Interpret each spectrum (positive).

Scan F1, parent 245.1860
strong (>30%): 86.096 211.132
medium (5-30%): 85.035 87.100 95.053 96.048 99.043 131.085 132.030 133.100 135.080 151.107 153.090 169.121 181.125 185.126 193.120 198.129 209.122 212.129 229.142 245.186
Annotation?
Best ion formula, uncertain: C12H25N2O3+. The call may need more than this one scan. Much of the strong signal is not assigned to this ion. Observed at 2.0 min.

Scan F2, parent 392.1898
strong (>30%): 163.071 167.070 [C9H11O3+] 213.111 [C11H17O4+]
medium (5-30%): 154.059 159.098 166.068 168.064 169.087 180.091 183.070 183.112 193.088 195.100 209.083 [C14H11NO+•] 227.210 238.790 260.085 312.158 326.106 344.152 364.169 390.243
Which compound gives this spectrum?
Best ion formula, uncertain: C17H30NO9+. A better scan would help confirm this. Confidence 0.67. Observed at 2.0 min.
Structure candidates for C17H26O9 [M+NH4]+, most likely first: Dihydrosyringin, COc1cc(CCCO)cc(OC)c1OC1OC(CO)C(O)C(O)C1O: 0.38; none of these: 0.62

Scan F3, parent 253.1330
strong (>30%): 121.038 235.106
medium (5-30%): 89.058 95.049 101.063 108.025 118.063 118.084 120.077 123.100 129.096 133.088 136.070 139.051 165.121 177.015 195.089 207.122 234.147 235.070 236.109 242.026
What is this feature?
By mass alone: 95.049 C6H7O+. Observed at 0.7 min.
